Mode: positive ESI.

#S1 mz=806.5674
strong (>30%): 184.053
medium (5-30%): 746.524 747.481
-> Tentative composition C46H81NO8P+. This scan alone may not settle the call. Observed at 17.9 min.

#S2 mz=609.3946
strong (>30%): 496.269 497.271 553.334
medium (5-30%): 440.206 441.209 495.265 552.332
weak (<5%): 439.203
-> Tentative composition C38H56O4P+. What was isolated is the M+2 isotope of that ion. Observed at 21.0 min.

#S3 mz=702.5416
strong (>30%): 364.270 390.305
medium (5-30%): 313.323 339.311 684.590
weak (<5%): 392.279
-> The ion is C39H77NO7P+. This scan alone may not settle the call. Observed at 21.6 min.

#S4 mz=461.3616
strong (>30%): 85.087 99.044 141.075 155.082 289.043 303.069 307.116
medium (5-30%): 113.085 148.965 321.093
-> The ion is C29H49O4+. This scan alone may not settle the call. Some main peaks are unassigned, so the spectrum may be mixed. Observed at 16.4 min.

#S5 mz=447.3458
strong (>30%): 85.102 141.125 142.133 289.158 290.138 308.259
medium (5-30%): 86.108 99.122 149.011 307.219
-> Tentative composition C28H47O4+. This scan alone may not settle the call. Some main peaks are unassigned, so the spectrum may be mixed. Observed at 17.9 min.

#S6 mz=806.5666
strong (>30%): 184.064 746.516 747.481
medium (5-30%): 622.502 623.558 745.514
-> Tentative composition C46H81NO8P+. This scan alone may not settle the call. Observed at 17.3 min.

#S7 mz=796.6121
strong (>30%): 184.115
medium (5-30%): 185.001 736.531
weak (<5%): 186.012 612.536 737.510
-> Tentative composition C46H85NO7P+. What was isolated is the M+2 isotope of that ion. Observed at 19.8 min.

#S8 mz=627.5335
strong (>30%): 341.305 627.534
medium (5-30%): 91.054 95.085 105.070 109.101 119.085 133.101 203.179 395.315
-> Tentative composition C41H71O4+. Observed at 16.7 min.
Annotated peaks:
91.054 C7H7+
95.085 C7H11+
105.070 C8H9+
109.101 C8H13+
119.085 C9H11+
133.101 C10H13+
203.179 C15H23+
341.305 C21H41O3+
395.315 C24H43O4+
627.534 precursor

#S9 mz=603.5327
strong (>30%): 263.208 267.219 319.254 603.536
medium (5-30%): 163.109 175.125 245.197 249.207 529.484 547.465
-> The ion is C39H71O4+. This scan alone may not settle the call. Some main peaks are unassigned, so the spectrum may be mixed. Observed at 17.0 min.

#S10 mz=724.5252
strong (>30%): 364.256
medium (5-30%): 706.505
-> Tentative composition C41H75NO7P+. This scan alone may not settle the call. Observed at 19.9 min.

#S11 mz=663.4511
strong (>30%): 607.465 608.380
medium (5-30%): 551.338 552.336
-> The ion is C42H64O4P+. This scan alone may not settle the call. Some main peaks are unassigned, so the spectrum may be mixed. Observed at 21.2 min.

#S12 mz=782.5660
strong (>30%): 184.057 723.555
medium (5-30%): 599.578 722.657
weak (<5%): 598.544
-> Tentative composition C44H81NO8P+. This scan alone may not settle the call. Observed at 18.7 min.

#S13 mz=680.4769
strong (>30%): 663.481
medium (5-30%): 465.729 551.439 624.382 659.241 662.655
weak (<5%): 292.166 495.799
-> Tentative composition C42H67NO4P+. This ion alone may not settle the call. Observed at 21.1 min.

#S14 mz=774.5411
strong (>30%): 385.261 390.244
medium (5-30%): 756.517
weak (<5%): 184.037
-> The ion is C45H77NO7P+. This scan alone may not settle the call. Observed at 19.6 min.

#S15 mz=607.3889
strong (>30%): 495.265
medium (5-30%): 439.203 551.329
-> Likely formula C38H55O4P ([M+H]+, ion C38H56O4P+). Observed at 20.9 min.
Possible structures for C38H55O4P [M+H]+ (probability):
CC(C)(C)c1ccc(OP(=O)(Oc2ccc(C(C)(C)C)cc2C(C)(C)C)Oc2ccc(C(C)(C)C)cc2C(C)(C)C)cc1 (in silico) (16%)
(2-tert-butylphenyl) bis(2,4-ditert-butylphenyl) phosphate, CC(C)(C)c1ccc(OP(=O)(Oc2ccccc2C(C)(C)C)Oc2ccc(C(C)(C)C)cc2C(C)(C)C)c(C(C)(C)C)c1 (4%)
not listed (80%)
Annotated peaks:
439.203 C26H32O4P+
495.265 C30H40O4P+
551.329 C34H48O4P+

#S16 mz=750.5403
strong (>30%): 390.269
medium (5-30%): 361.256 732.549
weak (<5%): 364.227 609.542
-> Tentative composition C43H77NO7P+. Likely class: Glycerophospholipids. Observed at 20.3 min.

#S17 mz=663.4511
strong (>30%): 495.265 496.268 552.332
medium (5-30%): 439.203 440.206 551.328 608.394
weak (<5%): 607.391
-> [M+H]+ of C42H63O4P, probably Tris(2,4-di-tert-butylphenyl)phosphate, CC(C)(C)c1ccc(OP(=O)(Oc2ccc(C(C)(C)C)cc2C(C)(C)C)Oc2ccc(C(C)(C)C)cc2C(C)(C)C)c(C(C)(C)C)c1. Observed at 21.2 min.

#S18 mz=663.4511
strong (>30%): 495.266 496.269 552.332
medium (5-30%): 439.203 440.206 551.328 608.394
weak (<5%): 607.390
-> [M+H]+ of C42H63O4P, probably Tris(2,4-di-tert-butylphenyl)phosphate, CC(C)(C)c1ccc(OP(=O)(Oc2ccc(C(C)(C)C)cc2C(C)(C)C)Oc2ccc(C(C)(C)C)cc2C(C)(C)C)c(C(C)(C)C)c1. Observed at 21.0 min.

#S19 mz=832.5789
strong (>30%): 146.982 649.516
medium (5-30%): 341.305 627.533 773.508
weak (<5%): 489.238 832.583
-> Tentatively the lipid PC 38:4 (C46H84NO8P, [M+Na]+). Observed at 20.4 min.
Annotated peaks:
146.982 C2H5NaO4P+
341.305 C21H41O3+
773.508 C43H75NaO8P+
832.583 precursor

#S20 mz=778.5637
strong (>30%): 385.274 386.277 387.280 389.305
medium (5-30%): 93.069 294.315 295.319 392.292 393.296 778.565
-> Tentative composition C45H79NO7P+. What was isolated is the M+2 isotope of that ion. Observed at 21.4 min.

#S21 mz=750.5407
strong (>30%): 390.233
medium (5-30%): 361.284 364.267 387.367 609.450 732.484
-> Tentative composition C43H77NO7P+. This scan alone may not settle the call. Observed at 20.1 min.

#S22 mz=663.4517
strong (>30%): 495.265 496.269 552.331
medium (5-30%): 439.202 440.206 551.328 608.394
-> The ion is C42H64O4P+. This scan alone may not settle the call. Observed at 21.3 min.

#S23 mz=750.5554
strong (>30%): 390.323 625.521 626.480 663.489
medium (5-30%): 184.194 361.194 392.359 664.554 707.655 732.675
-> Formula candidates: C49H72N3O3+ (score 0.08, explains 49%). Observed at 21.0 min.

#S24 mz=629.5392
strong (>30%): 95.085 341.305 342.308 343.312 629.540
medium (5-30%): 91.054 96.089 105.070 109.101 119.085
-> Tentative composition C41H71O4+. What was isolated is the M+2 isotope of that ion. Observed at 17.0 min.

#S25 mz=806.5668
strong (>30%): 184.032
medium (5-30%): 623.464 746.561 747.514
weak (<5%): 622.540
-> Tentative composition C46H81NO8P+. This scan alone may not settle the call. Observed at 17.7 min.

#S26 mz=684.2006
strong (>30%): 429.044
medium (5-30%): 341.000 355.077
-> Likely siloxane background ion. This scan alone may not settle the call. Observed at 21.5 min.

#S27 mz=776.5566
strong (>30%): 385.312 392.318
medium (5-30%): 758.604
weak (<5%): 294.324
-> Likely the lipid PE 40:5 (C45H80NO8P, [M+H-H2O]+). Observed at 21.3 min.

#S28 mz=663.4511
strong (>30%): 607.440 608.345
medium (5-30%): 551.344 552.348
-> The ion is C42H64O4P+. This scan alone may not settle the call. Some main peaks are unassigned, so the spectrum may be mixed. Observed at 21.0 min.

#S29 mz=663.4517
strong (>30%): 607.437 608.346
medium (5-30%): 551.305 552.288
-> The ion is C42H64O4P+. This scan alone may not settle the call. Some main peaks are unassigned, so the spectrum may be mixed. Observed at 21.3 min.

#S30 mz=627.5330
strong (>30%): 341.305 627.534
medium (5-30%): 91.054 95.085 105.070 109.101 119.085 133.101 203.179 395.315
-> Tentative composition C41H71O4+. Observed at 16.8 min.
Annotated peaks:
91.054 C7H7+
95.085 C7H11+
105.070 C8H9+
109.101 C8H13+
119.085 C9H11+
133.101 C10H13+
203.179 C15H23+
341.305 C21H41O3+
395.315 C24H43O4+
627.534 precursor

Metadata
Source: Homo sapiens
Extract: modified Folch chloroform/methanol
Material: plasma
Method: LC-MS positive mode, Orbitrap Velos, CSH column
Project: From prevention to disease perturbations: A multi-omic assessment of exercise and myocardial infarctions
